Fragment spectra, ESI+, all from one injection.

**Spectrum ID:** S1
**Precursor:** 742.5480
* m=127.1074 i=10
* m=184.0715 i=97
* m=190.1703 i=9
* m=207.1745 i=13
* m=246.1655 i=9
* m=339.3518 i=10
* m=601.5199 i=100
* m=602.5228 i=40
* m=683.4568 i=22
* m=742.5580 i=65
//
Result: No confident formula. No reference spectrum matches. Elutes at 6.1 min.

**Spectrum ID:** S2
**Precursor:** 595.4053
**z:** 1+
* m=45.0441 i=9
* m=104.1075 i=16 <C5H14NO+>
* m=105.1101 i=6
* m=149.1273 i=8 <C6H17N2O2+>
* m=184.0725 i=27
* m=191.1087 i=9
* m=503.3276 i=5
* m=520.3386 i=100 <C26H51NO7P+ (C3H9NO lost)>
* m=521.3406 i=17
* m=595.4086 i=5 <precursor>
//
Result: Probably PC 21:1, C29H56NO8P, as [M+NH4]+. (p = 0.75). Elutes at 6.2 min.

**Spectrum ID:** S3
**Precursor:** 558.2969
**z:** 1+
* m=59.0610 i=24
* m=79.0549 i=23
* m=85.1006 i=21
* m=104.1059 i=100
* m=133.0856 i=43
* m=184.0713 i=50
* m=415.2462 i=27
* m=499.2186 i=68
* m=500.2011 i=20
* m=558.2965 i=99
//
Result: Fragments with one fitting formula: 133.0856 C6H13O3+, 104.1059 C5H14NO+, 85.1006 C6H13+, 59.0610 C2H7N2+. Often a marker: 133.0856 (polyethylene glycol unit), 104.1059 (choline); isomers are possible. No confident formula. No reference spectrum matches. Elutes at 6.2 min.

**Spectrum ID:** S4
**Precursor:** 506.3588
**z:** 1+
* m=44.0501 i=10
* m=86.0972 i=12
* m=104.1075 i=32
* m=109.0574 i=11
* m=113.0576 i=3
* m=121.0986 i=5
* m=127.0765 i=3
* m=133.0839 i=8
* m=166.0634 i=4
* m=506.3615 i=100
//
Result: Ion formula C26H53NO6P+; adduct and structure open. Elutes at 6.3 min.

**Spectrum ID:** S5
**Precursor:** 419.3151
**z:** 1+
* m=43.0545 i=28 <C3H7+>
* m=57.0695 i=100 <C4H9+>
* m=58.0740 i=8
* m=71.0855 i=89 <C5H11+>
* m=85.1013 i=49 <C6H13+>
* m=111.0786 i=12
* m=149.0207 i=78
* m=150.0290 i=19
* m=281.1727 i=11 <C16H25O4+>
* m=396.3012 i=11
//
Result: Ion C26H43O4+, likely [M+H]+ of C26H42O4; structure open. Class: Benzene and substituted derivatives. (p = 0.95). Elutes at 6.3 min.
Possible structures for C26H42O4 [M+H]+ (probability): Diisononyl phthalate, CC(C)CCCCCCOC(=O)c1ccccc1C(=O)OCCCCCCC(C)C: 0.30 | Bis(3,5,5-trimethylhexyl) phthalate, CC(CCOC(=O)c1ccccc1C(=O)OCCC(C)CC(C)(C)C)CC(C)(C)C: 0.05 | bis(2,4-dimethylheptyl) benzene-1,2-dicarboxylate, CCCC(C)CC(C)COC(=O)c1ccccc1C(=O)OCC(C)CC(C)CCC: 0.03 | something else: 0.62

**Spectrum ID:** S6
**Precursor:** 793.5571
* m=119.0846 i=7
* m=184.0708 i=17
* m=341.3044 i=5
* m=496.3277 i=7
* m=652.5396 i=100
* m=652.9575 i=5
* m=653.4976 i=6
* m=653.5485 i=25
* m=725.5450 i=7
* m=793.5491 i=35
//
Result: Precursor loses C2H8NO4P to 652.5396. Fragments with one fitting formula: 119.0846 C9H11+. No confident formula. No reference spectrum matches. Elutes at 6.4 min.

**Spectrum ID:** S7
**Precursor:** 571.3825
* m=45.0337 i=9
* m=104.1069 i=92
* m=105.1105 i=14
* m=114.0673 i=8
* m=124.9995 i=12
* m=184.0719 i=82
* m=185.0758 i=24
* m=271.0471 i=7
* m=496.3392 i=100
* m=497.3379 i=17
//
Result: Fragments with one fitting formula: 104.1069 C5H14NO+, 45.0337 C2H5O+. Often a marker: 104.1069 (choline); isomers are possible. No confident formula. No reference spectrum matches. Elutes at 6.4 min.

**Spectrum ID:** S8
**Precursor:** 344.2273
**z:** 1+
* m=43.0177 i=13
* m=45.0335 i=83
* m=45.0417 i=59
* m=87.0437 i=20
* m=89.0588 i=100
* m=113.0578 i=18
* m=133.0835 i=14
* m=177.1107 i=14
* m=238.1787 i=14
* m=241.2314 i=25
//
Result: Fragments with one fitting formula: 89.0588 C4H9O2+, 87.0437 C4H7O2+, 45.0335 C2H5O+, 43.0177 C2H3O+. Often a marker: 89.0588 (polyethylene glycol unit); isomers are possible. No confident formula. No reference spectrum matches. Elutes at 6.4 min.

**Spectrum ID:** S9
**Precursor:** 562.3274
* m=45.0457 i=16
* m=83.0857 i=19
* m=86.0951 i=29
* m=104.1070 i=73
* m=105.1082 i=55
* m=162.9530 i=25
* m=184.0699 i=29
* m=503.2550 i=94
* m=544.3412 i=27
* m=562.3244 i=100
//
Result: Ion formula C26H54KNO7P+; adduct and structure open. This scan alone may not settle the call. Elutes at 6.5 min.

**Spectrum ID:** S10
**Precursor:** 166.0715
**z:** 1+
* m=42.0332 i=13 <C2H4N+>
* m=69.0435 i=22
* m=71.0725 i=19
* m=86.0965 i=70
* m=123.0658 i=22 <C5H7N4+ (HNCO lost)>
* m=124.0508 i=24 <C5H6N3O+ (CH2N2 lost)>
* m=148.0768 i=19
* m=148.1130 i=5
* m=149.0463 i=100 <C6H5N4O+ (NH3 lost)>
* m=166.0731 i=98 <precursor>
//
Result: Ion C6H8N5O+, likely [M+H]+ of C6H7N5O; structure open. (p = 0.75). Elutes at 6.6 min.
Possible structures for C6H7N5O [M+H]+ (probability): 7-MeG, Cn1cnc2nc(N)nc(O)c21: 0.30 | 9-Methylguanine, Cn1cnc2c(O)nc(N)nc21: 0.04 | something else: 0.66

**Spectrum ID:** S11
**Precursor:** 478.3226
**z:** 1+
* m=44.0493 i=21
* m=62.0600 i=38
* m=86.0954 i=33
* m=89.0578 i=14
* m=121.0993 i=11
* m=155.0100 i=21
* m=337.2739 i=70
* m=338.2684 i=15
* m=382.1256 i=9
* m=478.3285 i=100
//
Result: Fragments with one fitting formula: 86.0954 C5H12N+, 62.0600 C2H8NO+, 44.0493 C2H6N+. Often a marker: 86.0954 (leucine or isoleucine immonium); isomers are possible. No confident formula. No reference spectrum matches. Elutes at 6.6 min.

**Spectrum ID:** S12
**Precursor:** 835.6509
* m=184.0729 i=72
* m=185.0756 i=14
* m=477.3687 i=4 <C26H54O5P+>
* m=650.3891 i=8
* m=652.5901 i=12
* m=694.5325 i=5
* m=751.5708 i=4 <C43H80N2O6P+ (C2H12O3 lost)>
* m=760.5786 i=8
* m=776.5826 i=12
* m=835.6629 i=100
//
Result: A weak lead: PS O-39:1, C45H88NO9P, [M+NH4]+. (p = 0.53). Elutes at 6.6 min.

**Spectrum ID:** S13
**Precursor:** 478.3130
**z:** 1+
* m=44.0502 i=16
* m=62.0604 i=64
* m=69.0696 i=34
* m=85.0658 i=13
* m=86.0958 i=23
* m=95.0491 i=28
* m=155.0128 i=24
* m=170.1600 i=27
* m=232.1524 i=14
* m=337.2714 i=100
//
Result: Fragments with one fitting formula: 95.0491 C6H7O+, 86.0958 C5H12N+, 69.0696 C5H9+, 62.0604 C2H8NO+, 44.0502 C2H6N+. Often a marker: 86.0958 (leucine or isoleucine immonium); isomers are possible. No confident formula. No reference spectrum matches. Elutes at 6.7 min.

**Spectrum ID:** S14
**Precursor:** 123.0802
* m=41.0383 i=38 <C3H5+ (C5H6O lost)>
* m=43.0178 i=100 <C2H3O+ (C6H8 lost)>
* m=53.0385 i=42 <C4H5+ (C4H6O lost)>
* m=55.0522 i=46
* m=67.0542 i=73 <C5H7+ (C3H4O lost)>
* m=80.0609 i=26
* m=95.0572 i=18
* m=103.0550 i=18
* m=105.0670 i=21
* m=123.0796 i=82 <precursor>
//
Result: Ion C8H11O+, likely [M+H]+ of C8H10O; structure open. This scan alone may not settle the call. (p = 0.73). Elutes at 6.7 min.

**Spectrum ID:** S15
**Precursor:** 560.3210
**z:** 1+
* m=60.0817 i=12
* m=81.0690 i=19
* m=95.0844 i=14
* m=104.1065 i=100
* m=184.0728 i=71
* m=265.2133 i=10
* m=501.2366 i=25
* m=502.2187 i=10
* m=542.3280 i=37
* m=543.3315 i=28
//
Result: Fragments with one fitting formula: 104.1065 C5H14NO+, 95.0844 C7H11+, 81.0690 C6H9+. Often a marker: 104.1065 (choline); isomers are possible. No confident formula. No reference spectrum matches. Elutes at 6.7 min.

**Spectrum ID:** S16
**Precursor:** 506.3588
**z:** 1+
* m=72.0821 i=11
* m=86.0597 i=9 <C4H8NO+>
* m=86.0958 i=9 <C5H12N+>
* m=104.1064 i=26 <C5H14NO+>
* m=127.0760 i=13 <C7H11O2+>
* m=184.0717 i=19
* m=185.0763 i=5
* m=195.1242 i=17 <C11H17NO2+•>
* m=447.2867 i=6 <C23H44O6P+ (C3H9N lost)>
* m=506.3624 i=100 <precursor>
//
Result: Ion formula C26H53NO6P+; adduct and structure open. Class: Glycerophospholipids. (p = 0.99). Elutes at 6.8 min.

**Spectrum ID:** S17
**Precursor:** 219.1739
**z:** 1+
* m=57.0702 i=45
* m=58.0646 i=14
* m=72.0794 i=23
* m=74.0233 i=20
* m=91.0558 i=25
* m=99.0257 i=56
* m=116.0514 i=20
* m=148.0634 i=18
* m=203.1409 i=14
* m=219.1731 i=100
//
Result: Best ion formula, uncertain: C15H23O+. The call may need more than this one scan. Some main peaks are unassigned, so the spectrum may be mixed. Elutes at 6.9 min.

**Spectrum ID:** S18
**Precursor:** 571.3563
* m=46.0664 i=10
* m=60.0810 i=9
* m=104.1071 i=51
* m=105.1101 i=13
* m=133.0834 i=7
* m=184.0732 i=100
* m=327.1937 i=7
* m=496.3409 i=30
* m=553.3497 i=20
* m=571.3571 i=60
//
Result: Fragments with one fitting formula: 104.1071 C5H14NO+, 60.0810 C3H10N+. Often a marker: 104.1071 (choline); isomers are possible. No confident formula. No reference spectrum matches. Elutes at 6.9 min.

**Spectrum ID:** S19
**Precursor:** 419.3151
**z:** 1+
* m=57.0699 i=51 <C4H9+>
* m=71.0848 i=92 <C5H11+>
* m=85.1012 i=97 <C6H13+>
* m=149.0238 i=100 <C8H5O3+>
* m=163.0134 i=35
* m=195.1364 i=15
* m=378.2018 i=28
* m=383.2872 i=13
* m=401.2991 i=24
* m=402.2299 i=14
//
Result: Best ion formula, uncertain: C26H43O4+. The call may need more than this one scan. (p = 0.72). Elutes at 6.9 min.

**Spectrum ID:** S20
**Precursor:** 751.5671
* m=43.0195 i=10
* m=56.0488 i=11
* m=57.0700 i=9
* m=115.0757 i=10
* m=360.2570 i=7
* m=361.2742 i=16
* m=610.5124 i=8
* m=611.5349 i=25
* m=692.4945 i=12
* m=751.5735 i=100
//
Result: Precursor loses C3H9N to 692.4945. Fragments with one fitting formula: 115.0757 C6H11O2+, 57.0700 C4H9+, 56.0488 C3H6N+. No confident formula. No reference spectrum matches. Elutes at 7.1 min.

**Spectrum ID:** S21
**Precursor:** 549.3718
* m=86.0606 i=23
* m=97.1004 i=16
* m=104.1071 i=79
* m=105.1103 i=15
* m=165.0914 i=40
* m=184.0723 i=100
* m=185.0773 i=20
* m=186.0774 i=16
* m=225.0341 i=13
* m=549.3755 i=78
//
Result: Fragments with one fitting formula: 165.0914 C10H13O2+, 104.1071 C5H14NO+, 97.1004 C7H13+, 86.0606 C4H8NO+. Often a marker: 104.1071 (choline); isomers are possible. No confident formula. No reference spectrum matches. Elutes at 7.1 min.

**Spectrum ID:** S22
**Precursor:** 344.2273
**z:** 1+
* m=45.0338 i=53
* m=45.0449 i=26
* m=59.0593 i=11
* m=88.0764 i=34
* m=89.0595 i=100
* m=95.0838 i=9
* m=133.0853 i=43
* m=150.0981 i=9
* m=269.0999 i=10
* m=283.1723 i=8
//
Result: Fragments with one fitting formula: 89.0595 C4H9O2+, 45.0338 C2H5O+. Often a marker: 89.0595 (polyethylene glycol unit); isomers are possible. No confident formula. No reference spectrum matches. Elutes at 7.1 min.

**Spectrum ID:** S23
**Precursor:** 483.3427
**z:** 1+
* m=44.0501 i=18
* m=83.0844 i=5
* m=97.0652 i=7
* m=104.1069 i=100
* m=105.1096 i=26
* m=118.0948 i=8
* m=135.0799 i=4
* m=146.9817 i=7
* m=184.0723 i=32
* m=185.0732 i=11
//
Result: Fragments with one fitting formula: 104.1069 C5H14NO+, 97.0652 C6H9O+, 44.0501 C2H6N+. Often a marker: 104.1069 (choline); isomers are possible. No confident formula. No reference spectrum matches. Elutes at 7.2 min.

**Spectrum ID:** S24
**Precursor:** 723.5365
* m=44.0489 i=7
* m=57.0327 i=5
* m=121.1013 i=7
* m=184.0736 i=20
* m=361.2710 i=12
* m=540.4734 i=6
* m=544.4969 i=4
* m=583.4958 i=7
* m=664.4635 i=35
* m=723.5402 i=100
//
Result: Precursor loses C3H9N to 664.4635. Fragments with one fitting formula: 121.1013 C9H13+, 57.0327 C3H5O+, 44.0489 C2H6N+. No confident formula. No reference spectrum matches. Elutes at 7.2 min.

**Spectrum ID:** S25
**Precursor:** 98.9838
* m=43.0183 i=13 <C2H3O+ (HKO lost)>
* m=62.9629 i=14 <C2K+ (2 H2O lost)>
* m=77.0404 i=5
* m=80.9735 i=100 <C2H2KO+ (H2O lost)>
* m=98.9838 i=18 <precursor>
//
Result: Best ion formula, uncertain: C2H4KO2+. (p = 0.65). Elutes at 7.2 min.
Possible structures for C2H4O2 [M+K]+ (probability): acetate, CC(=O)O: 0.27 | something else: 0.73

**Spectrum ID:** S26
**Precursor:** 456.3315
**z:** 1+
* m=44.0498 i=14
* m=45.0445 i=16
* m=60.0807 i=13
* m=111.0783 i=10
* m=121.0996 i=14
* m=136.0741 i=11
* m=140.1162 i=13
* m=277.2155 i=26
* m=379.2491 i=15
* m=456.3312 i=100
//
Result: A weak lead: CAR 18:2;O2, C25H45NO6, [M+H]+. Elutes at 7.3 min.

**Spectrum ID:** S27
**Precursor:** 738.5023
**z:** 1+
* m=67.0546 i=11 <C5H7+>
* m=116.0440 i=18
* m=164.0077 i=41 <C2H8NNaO4P+>
* m=171.1176 i=19
* m=184.0720 i=33
* m=378.2701 i=14
* m=393.2328 i=11
* m=442.9838 i=10
* m=597.4822 i=100 <C37H66NaO4+>
* m=738.5018 i=98 <precursor>
//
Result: Best ion formula, uncertain: C39H74NNaO8P+. Class: Glycerophospholipids. This scan alone may not settle the call. (p = 0.79). Elutes at 7.4 min.

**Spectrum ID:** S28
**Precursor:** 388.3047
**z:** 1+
* m=45.0338 i=100 <C2H5O+>
* m=46.0363 i=27
* m=46.0648 i=15 <C2H8N+>
* m=60.0787 i=18
* m=85.0284 i=53 <C4H5O2+>
* m=89.0604 i=31
* m=133.0863 i=71
* m=151.1100 i=32
* m=329.2301 i=17 <C18H33O5+ (C3H9N lost)>
* m=388.3069 i=89 <precursor>
//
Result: Best ion formula, uncertain: C21H42NO5+. (p = 0.61). Elutes at 7.4 min.

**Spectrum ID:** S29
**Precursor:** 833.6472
* m=86.0973 i=13
* m=184.0739 i=40
* m=415.0323 i=6
* m=603.4523 i=3 <C35H65NaO4P+>
* m=650.5845 i=18
* m=758.5676 i=5
* m=774.5681 i=11
* m=775.5242 i=4
* m=808.1934 i=3
* m=833.6505 i=100 <precursor>
//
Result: Best ion formula, uncertain: C47H91N2NaO6P+. (p = 0.90). Elutes at 7.5 min.

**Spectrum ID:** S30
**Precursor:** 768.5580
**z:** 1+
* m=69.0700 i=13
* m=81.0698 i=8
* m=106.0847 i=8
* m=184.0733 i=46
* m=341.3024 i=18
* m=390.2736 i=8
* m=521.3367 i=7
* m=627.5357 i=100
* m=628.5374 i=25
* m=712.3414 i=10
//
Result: Precursor loses C2H8NO4P to 627.5357. Fragments with one fitting formula: 81.0698 C6H9+, 69.0700 C5H9+. No confident formula. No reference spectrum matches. Elutes at 7.5 min.

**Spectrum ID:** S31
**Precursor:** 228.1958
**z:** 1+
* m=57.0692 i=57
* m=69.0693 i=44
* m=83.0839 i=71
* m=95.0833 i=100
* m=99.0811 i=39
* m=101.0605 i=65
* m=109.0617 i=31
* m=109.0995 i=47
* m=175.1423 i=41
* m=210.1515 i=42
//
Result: Ion formula C13H26NO2+; adduct and structure open. Some main peaks are unassigned, so the spectrum may be mixed. Elutes at 7.5 min.

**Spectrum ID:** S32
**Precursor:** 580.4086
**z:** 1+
* m=104.1075 i=31 <C5H14NO+>
* m=105.1088 i=7
* m=184.0724 i=34
* m=309.2792 i=6 <C20H37O2+>
* m=387.6617 i=4
* m=410.0790 i=5
* m=503.3336 i=8
* m=508.2058 i=6
* m=522.3550 i=100 <C26H53NO7P+ (C2H6N2 lost)>
* m=523.3588 i=18
//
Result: Best ion formula, uncertain: C28H59N3O7P+. This scan alone may not settle the call. (p = 0.72). Elutes at 7.6 min.

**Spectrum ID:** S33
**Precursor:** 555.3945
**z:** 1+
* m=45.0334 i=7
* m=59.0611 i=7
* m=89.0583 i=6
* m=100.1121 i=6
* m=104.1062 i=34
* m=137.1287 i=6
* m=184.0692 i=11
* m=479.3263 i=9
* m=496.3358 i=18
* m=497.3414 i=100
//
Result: Fragments with one fitting formula: 104.1062 C5H14NO+, 100.1121 C6H14N+, 45.0334 C2H5O+. Often a marker: 104.1062 (choline); isomers are possible. No confident formula. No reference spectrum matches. Elutes at 7.7 min.

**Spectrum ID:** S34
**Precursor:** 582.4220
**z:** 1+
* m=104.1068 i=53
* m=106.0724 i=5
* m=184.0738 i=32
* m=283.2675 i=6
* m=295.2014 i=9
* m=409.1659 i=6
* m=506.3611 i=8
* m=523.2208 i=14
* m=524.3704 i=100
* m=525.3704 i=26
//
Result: Fragments with one fitting formula: 104.1068 C5H14NO+. Often a marker: 104.1068 (choline); isomers are possible. No confident formula. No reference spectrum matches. Elutes at 7.8 min.

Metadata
Organism or sample type: Homo sapiens
MS platform: 6545 Q-TOF LC/MS
Sample metadata: dose: 10 uL injection
Study: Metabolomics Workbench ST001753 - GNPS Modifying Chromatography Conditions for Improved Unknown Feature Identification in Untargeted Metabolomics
Keywords: GNPS
